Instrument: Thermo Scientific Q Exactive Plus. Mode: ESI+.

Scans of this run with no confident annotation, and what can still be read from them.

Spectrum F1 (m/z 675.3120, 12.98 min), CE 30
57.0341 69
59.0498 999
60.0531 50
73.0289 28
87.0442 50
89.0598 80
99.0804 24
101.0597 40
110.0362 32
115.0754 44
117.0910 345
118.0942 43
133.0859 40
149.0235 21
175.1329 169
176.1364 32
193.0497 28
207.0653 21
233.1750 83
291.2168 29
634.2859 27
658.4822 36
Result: By mass alone: 117.0910 C6H13O2+, 89.0598 C4H9O2+, 59.0498 C3H7O+, 57.0341 C3H5O+. Ranked ion formulas (unconfirmed): C34H47N2O12+ 0.23. The spectrum may be mixed.

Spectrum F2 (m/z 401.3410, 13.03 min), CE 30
81.0717 343
85.0665 236
93.0715 128
95.0871 326
107.0873 235
109.1030 271
115.0771 152
119.0874 138
121.1030 242
133.1030 135
135.1186 244
143.1067 114 C8H15O2+
145.1031 108
147.1169 163 C11H15+
149.1325 205 C11H17+
159.1169 142 C12H15+
161.1326 181 C12H17+
163.1482 141 C12H19+
175.1482 116 C13H19+
189.1636 147 C14H21+
201.1637 184 C15H21+
203.1797 115 C15H23+
215.1797 146 C16H23+
255.2107 277 C19H27+
283.2419 165 C21H31+
365.3207 138 C27H41+
383.3311 999 C27H43O+
401.3413 695 precursor
Result: [M+H-2H2O]+ of C27H48O4; probably 5beta-cholestane-3alpha,7alpha,12alpha,26-tetrol, CC(CO)CCCC(C)C1CCC2C3C(O)CC4CC(O)CCC4(C)C3CC(O)C12C or a near isomer. Class: Steroids and steroid derivatives. Estimated probability 0.75.
Possible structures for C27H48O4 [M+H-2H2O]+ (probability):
5beta-cholestane-3alpha,7alpha,12alpha,26-tetrol, CC(CO)CCCC(C)C1CCC2C3C(O)CC4CC(O)CCC4(C)C3CC(O)C12C 0.12
other 0.88

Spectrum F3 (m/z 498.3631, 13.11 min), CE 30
57.0342 36
57.0705 39
59.0498 399 C3H7O+
71.0860 86 C5H11+
73.0288 30
85.1015 45 C6H13+
87.0442 760 C4H7O2+
89.0598 60 C4H9O2+
101.0597 107 C5H9O2+
117.0910 83 C6H13O2+
133.0859 37
175.1332 27
199.1692 999 C12H23O2+
200.1730 47
203.1275 70 C10H19O4+
221.1394 21
481.3380 63 C24H49O9+
Result: Ion formula probably C24H52NO9+. The call may need more than this one scan. Estimated probability 0.79. The spectrum may be mixed.
